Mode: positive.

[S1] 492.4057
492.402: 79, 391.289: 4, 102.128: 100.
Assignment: Tentative composition C30H54NO4+. Estimated probability 0.81. RT 3.9 min.

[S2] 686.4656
686.465: 14 C40H64NO8+ (precursor), 408.313: 5, 391.284: 100 C24H39O4+, 279.159: 35 C16H23O4+, 261.146: 3, 205.085: 8 C12H13O3+, 167.034: 6 C8H7O4+, 149.023: 26 C8H5O3+.
Assignment: Tentative composition C40H64NO8+. Another ion of the same compound would help confirm this. Estimated probability 0.64. RT 3.9 min.

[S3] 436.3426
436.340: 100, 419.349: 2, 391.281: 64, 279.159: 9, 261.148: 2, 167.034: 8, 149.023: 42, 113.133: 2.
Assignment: Tentative composition C26H46NO4+. Another ion of the same compound would help confirm this. RT 4.0 min.

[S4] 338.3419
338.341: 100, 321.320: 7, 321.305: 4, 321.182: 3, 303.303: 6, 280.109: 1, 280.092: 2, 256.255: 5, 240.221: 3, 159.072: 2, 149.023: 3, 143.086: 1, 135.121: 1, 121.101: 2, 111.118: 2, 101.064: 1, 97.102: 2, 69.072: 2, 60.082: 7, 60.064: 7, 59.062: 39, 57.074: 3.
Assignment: The ion is C22H44NO+. This scan alone may not settle the call. RT 4.0 min.

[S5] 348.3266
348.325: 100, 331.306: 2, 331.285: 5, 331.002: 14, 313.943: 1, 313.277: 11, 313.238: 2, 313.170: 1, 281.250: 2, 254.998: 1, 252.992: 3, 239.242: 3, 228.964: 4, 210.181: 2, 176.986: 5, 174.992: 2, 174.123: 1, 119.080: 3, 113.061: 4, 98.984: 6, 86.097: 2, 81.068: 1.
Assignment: Tentative composition C23H42NO+. RT 4.1 min.

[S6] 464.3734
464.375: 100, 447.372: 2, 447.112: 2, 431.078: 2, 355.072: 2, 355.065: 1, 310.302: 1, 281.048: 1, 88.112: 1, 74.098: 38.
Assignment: Tentative composition C28H50NO4+. This scan alone may not settle the call. RT 4.1 min.

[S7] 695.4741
695.469: 100 C40H63N4O6+ (precursor), 678.445: 34 C40H60N3O6+ (NH3 lost), 635.318: 2, 635.078: 2, 622.391: 2, 622.371: 8, 580.530: 23, 579.547: 2, 578.522: 2, 460.292: 4, 415.282: 3, 415.254: 2, 304.169: 2, 242.108: 3, 219.173: 52 C15H23O+, 203.143: 2.
Assignment: Tentative composition C40H63N4O6+. Estimated probability 0.67. RT 4.1 min.

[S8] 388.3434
388.344: 16 C22H46NO4+ (precursor), 371.315: 100 C22H43O4+ (NH3 lost), 259.191: 19 C14H27O4+ from *OC(=O)CCCCC(=O)OCC(CC)CCCC, 241.178: 16, 147.064: 16 C6H11O4+, 129.054: 52 C6H9O3+, 111.044: 15 C6H7O2+, 101.059: 9 C5H9O2+.
Assignment: Likely Di(2-ethylhexyl) adipate, CCCCC(CC)COC(=O)CCCCC(=O)OCC(CC)CCCC (C22H42O4, [M+NH4]+). Class: Fatty Acyls. Estimated probability 0.85. RT 4.2 min.
Candidates for C22H42O4 [M+NH4]+, with the chance of each: Di(2-ethylhexyl) adipate, CCCCC(CC)COC(=O)CCCCC(=O)OCC(CC)CCCC (85%); Dioctyl adipate, CCCCCCCCOC(=O)CCCCC(=O)OCCCCCCCC (7%); other (8%)

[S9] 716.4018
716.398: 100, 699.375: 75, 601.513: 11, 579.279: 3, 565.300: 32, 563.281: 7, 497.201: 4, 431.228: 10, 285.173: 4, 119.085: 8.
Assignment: Precursor loses NH3 to 699.375. By mass alone: 119.085 C9H11+. No formula scored well. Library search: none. RT 4.2 min.

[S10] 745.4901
745.490: 100 C44H65N4O6+ (precursor), 728.463: 17 C44H62N3O6+ (NH3 lost), 672.398: 4 C40H54N3O6+ (C4H11N lost), 219.174: 87 C15H23O+, 163.111: 4 C11H15O+.
Assignment: Tentatively CC(C)(C)c1cc(Cn2c(=O)n(Cc3cc(C(C)(C)C)c(O)c(C(C)(C)C)c3)c(=O)n(Cc3cc(C(C)(C)C)c(O)c(C(C)(C)C)c3)c2=O)ccc1O (C44H61N3O6, [M+NH4]+). Class: Benzene and substituted derivatives. Estimated probability 0.67. RT 4.2 min.
Candidates for C44H61N3O6 [M+NH4]+, with the chance of each: CC(C)(C)c1cc(Cn2c(=O)n(Cc3cc(C(C)(C)C)c(O)c(C(C)(C)C)c3)c(=O)n(Cc3cc(C(C)(C)C)c(O)c(C(C)(C)C)c3)c2=O)ccc1O (67%); other (33%)

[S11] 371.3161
371.317: 100 C22H43O4+ (precursor), 354.356: 4, 326.339: 5, 268.979: 5, 259.192: 28 C14H27O4+ (C8H16 lost), 241.182: 18, 147.066: 27 C6H11O4+, 129.054: 81 C6H9O3+, 111.045: 22 C6H7O2+, 101.059: 15 C5H9O2+, 71.087: 4, 59.062: 11, 57.072: 4, 55.058: 3.
Assignment: The ion is C22H43O4+. This scan alone may not settle the call. Estimated probability 0.96. RT 4.3 min.

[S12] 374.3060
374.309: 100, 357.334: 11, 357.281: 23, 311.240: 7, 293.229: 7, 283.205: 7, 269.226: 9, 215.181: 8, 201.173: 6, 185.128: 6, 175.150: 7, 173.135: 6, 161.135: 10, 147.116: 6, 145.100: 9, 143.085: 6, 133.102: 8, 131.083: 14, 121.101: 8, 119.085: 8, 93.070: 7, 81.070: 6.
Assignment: By mass alone: 147.116 C11H15+, 143.085 C11H11+, 133.102 C10H13+, 121.101 C9H13+, 119.085 C9H11+, 93.070 C7H9+, 81.070 C6H9+. No formula scored well. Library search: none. RT 4.3 min.

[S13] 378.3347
378.334: 100 C24H44NO2+ (precursor), 361.332: 2, 361.242: 1, 361.228: 3, 343.310: 2, 343.232: 3, 299.925: 1, 279.087: 2, 273.963: 1, 257.991: 1, 257.971: 3, 256.971: 1, 256.960: 2, 217.050: 1, 196.943: 1, 149.022: 2, 100.112: 22 C6H14N+, 83.084: 2.
Assignment: The ion is C24H44NO2+. This scan alone may not settle the call. Estimated probability 0.92. RT 4.3 min.

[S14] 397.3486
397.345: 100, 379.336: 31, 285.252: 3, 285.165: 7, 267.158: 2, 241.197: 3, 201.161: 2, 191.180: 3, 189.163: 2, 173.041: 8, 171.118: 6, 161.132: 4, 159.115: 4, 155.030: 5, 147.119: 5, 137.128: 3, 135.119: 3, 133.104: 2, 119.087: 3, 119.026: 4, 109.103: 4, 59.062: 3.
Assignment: The ion is C28H45O+. This scan alone may not settle the call. RT 4.3 min.

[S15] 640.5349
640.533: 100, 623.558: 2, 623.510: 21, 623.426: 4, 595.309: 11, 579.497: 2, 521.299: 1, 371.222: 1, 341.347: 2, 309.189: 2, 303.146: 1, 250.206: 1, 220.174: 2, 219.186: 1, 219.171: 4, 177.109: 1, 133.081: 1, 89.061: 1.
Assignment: Tentative composition C34H74NO9+. This scan alone may not settle the call. RT 4.3 min.

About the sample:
Sample origin: Mus musculus
Time: 16 weeks of age
Material: sciatic nerve
Strain: C57BL/6
Treatment: high-fat diet plus streptozotocin
Project: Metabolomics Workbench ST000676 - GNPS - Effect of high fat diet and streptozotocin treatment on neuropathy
